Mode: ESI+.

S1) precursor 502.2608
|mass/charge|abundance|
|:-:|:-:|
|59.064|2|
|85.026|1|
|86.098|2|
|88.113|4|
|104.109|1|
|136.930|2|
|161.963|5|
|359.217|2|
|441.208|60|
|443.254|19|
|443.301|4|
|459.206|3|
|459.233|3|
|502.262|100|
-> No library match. Ranked ion formulas (unconfirmed): C31H37ClN3O+ (62% of fragment height). Low-mass fragments fit 88.113 C5H14N+. Elutes at 125 s.

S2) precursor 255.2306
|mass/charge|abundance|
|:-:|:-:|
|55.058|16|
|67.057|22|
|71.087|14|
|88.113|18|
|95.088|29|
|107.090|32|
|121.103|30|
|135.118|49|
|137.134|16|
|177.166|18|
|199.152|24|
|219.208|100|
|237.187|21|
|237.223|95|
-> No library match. Formula: undetermined. Elutes at 127 s.

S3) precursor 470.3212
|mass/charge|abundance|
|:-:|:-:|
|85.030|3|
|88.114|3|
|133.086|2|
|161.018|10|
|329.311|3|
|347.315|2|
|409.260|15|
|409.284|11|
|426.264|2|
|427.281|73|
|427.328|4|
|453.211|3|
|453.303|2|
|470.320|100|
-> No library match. Ranked ion formulas (unconfirmed): C24H44N3O6+ (57% of fragment height). Elutes at 127 s.

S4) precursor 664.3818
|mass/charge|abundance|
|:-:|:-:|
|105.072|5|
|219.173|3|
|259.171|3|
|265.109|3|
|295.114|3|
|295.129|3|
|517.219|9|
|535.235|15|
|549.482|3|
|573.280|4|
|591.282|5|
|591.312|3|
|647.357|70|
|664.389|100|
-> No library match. Formula: undetermined. Neutral losses: NH3 to 647.357. Elutes at 128 s.

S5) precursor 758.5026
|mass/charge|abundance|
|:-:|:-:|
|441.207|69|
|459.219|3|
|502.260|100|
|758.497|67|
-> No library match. Ranked ion formulas (unconfirmed): C35H72N3O14+ (95% of fragment height). Elutes at 129 s.

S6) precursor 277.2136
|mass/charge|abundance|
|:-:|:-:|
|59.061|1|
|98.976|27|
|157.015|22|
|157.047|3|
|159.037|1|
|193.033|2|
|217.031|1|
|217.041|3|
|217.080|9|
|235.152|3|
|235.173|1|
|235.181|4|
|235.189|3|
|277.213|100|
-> Ion formula C16H30NaO2+; adduct and structure open. This ion alone may not settle the call. Elutes at 129 s.

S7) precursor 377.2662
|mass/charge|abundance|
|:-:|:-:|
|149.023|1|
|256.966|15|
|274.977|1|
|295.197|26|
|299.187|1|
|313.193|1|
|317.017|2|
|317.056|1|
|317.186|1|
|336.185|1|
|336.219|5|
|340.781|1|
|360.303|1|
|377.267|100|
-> Best ion formula, uncertain: C21H38NaO4+. This ion alone may not settle the call. Elutes at 134 s.

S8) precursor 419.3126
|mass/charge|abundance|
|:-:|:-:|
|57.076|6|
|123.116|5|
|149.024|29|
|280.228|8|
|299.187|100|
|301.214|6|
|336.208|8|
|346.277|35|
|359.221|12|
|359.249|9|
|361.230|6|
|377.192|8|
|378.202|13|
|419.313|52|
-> Best ion formula, uncertain: C26H43O4+. The call may need more than this one scan. Elutes at 135 s.

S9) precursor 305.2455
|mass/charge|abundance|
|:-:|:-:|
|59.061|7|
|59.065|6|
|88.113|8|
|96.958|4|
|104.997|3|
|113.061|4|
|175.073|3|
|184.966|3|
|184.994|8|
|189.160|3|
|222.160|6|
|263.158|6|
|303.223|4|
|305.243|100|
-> Best ion formula, uncertain: C18H34NaO2+. This ion alone may not settle the call. Elutes at 142 s.

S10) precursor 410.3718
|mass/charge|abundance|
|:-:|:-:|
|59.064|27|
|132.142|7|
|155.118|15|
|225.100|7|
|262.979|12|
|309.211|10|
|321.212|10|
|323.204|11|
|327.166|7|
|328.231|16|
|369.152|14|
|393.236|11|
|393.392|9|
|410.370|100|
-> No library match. Formula: undetermined. Elutes at 143 s.

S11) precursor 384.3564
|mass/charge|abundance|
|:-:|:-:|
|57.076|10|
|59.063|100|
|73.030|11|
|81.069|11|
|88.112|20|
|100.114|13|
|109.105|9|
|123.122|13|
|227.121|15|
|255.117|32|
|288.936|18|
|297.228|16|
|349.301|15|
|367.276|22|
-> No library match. Formula: undetermined. Low-mass fragments fit 88.112 C5H14N+, 81.069 C6H9+. Elutes at 150 s.

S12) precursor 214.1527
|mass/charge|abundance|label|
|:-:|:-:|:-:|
|77.039|3||
|79.060|3||
|84.091|5||
|85.041|12||
|101.109|2||
|113.035|33|C4H5N2O2+|
|127.034|7||
|127.087|40|C6H11N2O+ (C4H9NO lost)|
|131.076|3||
|131.085|3||
|155.082|45|C7H11N2O2+ (C3H9N lost)|
|172.983|7||
|197.128|100|C10H17N2O2+ (NH3 lost)|
|197.156|3||
-> Best ion formula, uncertain: C10H20N3O2+. Elutes at 158 s.

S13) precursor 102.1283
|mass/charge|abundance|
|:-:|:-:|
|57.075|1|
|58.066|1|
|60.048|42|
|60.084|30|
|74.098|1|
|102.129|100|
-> Best ion formula, uncertain: C6H16N+. Elutes at 160 s.

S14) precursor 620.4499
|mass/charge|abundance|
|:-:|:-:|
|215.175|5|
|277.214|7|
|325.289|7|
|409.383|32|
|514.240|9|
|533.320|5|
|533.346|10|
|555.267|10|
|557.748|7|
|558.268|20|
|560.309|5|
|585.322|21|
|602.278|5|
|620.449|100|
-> Best ion formula, uncertain: C36H62NO7+. Elutes at 162 s.

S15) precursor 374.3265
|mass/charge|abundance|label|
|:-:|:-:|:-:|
|81.075|7||
|88.074|9||
|88.114|18||
|95.089|9||
|121.101|13|C9H13+|
|135.113|17||
|247.239|15||
|247.251|19||
|265.256|51||
|283.265|8|C18H35O2+ (C3H9NO2 lost)|
|291.096|15||
|326.345|7||
|339.289|100|C21H39O3+ (H2O + NH3 lost)|
|357.302|81|C21H41O4+ (NH3 lost)|
-> Probably MG 18:1, C21H40O4, as [M+NH4]+. Elutes at 170 s.

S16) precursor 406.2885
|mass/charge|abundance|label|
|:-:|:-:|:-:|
|84.083|1||
|88.114|5||
|100.113|2|C6H14N+|
|207.031|3||
|223.063|2||
|248.163|6|C13H23NNaO2+|
|266.172|16|C13H25NNaO3+|
|283.263|6|C18H35O2+|
|305.186|1||
|323.167|2||
|323.216|1||
|348.291|1|C22H38NO2+ (H3NaO2 lost)|
|389.327|1||
|406.291|100|C22H41NNaO4+ (precursor)|
-> Best ion formula, uncertain: C22H41NNaO4+. Elutes at 180 s.

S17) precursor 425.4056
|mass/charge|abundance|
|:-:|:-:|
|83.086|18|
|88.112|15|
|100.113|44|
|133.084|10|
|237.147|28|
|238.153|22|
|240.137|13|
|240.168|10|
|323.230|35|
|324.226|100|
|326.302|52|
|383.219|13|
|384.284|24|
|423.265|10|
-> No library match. Formula: undetermined. Low-mass fragments fit 100.113 C6H14N+, 88.112 C5H14N+, 83.086 C6H11+. Elutes at 182 s.

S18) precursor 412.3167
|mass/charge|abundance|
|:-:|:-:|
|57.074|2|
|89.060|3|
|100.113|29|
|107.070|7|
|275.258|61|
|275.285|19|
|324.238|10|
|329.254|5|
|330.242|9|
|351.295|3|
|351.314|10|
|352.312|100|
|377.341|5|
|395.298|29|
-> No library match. Formula: undetermined. Low-mass fragments fit 107.070 C4H11O3+, 100.113 C6H14N+. Elutes at 186 s.

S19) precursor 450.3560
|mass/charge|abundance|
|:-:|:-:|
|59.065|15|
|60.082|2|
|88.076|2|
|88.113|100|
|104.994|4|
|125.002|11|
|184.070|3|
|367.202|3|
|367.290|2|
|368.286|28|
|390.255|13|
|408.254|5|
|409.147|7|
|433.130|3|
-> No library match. Ranked ion formulas (unconfirmed): C27H48NO4+ (29% of fragment height). Low-mass fragments fit 88.113 C5H14N+. Elutes at 187 s.

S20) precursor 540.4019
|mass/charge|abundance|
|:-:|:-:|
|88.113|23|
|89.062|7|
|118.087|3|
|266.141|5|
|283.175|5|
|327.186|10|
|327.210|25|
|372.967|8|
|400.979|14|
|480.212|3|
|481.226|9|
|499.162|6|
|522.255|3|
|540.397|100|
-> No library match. Formula: undetermined. Low-mass fragments fit 118.087 C5H12NO2+, 88.113 C5H14N+. Elutes at 198 s.

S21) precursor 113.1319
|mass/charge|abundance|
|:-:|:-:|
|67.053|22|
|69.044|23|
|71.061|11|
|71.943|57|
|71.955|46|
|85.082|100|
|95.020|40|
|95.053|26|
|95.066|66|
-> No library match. Formula: undetermined. Elutes at 206 s.

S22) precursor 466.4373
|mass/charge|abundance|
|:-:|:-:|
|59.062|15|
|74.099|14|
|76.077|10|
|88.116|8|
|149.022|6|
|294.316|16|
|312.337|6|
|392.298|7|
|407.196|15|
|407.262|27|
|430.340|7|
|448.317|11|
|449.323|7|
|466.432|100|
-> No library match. Formula: undetermined. Low-mass fragments fit 76.077 C3H10NO+. Elutes at 229 s.

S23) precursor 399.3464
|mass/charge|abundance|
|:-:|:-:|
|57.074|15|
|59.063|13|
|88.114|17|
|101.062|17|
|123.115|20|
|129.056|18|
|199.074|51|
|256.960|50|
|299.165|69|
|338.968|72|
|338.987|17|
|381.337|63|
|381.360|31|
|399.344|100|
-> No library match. Formula: undetermined. Neutral losses: H2O to 381.337. Elutes at 232 s.

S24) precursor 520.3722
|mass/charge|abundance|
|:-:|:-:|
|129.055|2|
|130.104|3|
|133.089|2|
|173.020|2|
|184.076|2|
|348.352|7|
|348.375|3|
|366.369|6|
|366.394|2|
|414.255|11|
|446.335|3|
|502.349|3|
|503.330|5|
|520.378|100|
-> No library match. Formula: undetermined. Elutes at 235 s.

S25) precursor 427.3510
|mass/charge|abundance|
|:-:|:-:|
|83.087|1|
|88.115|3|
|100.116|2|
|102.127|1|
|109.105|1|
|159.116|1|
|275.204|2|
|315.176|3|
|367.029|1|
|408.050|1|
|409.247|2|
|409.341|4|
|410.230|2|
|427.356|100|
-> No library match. Formula: undetermined. Neutral losses: H2O to 409.341. Low-mass fragments fit 102.127 C6H16N+. Elutes at 254 s.

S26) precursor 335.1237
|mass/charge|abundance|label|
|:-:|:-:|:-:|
|88.116|1||
|149.024|17|C8H5O3+|
|214.950|2||
|215.020|1||
|252.130|2||
|256.963|1||
|256.978|3||
|263.224|1||
|275.210|1||
|293.168|2||
|316.883|3||
|335.124|100|C19H20NaO4+ (precursor)|
-> [M+Na]+ of C19H20O4; probably Benzyl butyl phthalate, CCCCOC(=O)c1ccccc1C(=O)OCc1ccccc1 or a near isomer. This ion alone may not settle the call. Elutes at 257 s.

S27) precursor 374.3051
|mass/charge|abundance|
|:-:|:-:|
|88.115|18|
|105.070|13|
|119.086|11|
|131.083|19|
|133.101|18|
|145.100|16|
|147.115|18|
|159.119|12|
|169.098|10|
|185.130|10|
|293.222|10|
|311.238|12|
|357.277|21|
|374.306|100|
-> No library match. Formula: undetermined. Low-mass fragments fit 133.101 C10H13+, 119.086 C9H11+, 105.070 C8H9+. Elutes at 258 s.

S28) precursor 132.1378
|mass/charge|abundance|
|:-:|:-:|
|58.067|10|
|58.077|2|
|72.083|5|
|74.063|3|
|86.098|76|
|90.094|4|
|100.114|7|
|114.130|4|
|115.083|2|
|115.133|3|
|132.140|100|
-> Best ion formula, uncertain: C7H18NO+. This scan alone may not settle the call. Elutes at 260 s.

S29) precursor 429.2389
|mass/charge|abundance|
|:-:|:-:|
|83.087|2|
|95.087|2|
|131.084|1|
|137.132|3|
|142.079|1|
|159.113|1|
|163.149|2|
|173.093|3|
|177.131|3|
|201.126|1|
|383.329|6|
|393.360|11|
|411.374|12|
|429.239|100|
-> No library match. Formula: undetermined. Low-mass fragments fit 163.149 C12H19+, 137.132 C10H17+, 95.087 C7H11+, 83.087 C6H11+. Elutes at 260 s.

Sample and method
Species: Mus musculus
Genotype: db/db
Enos background: +/+
Health: diabetic
Material: sciatic nerve
Title: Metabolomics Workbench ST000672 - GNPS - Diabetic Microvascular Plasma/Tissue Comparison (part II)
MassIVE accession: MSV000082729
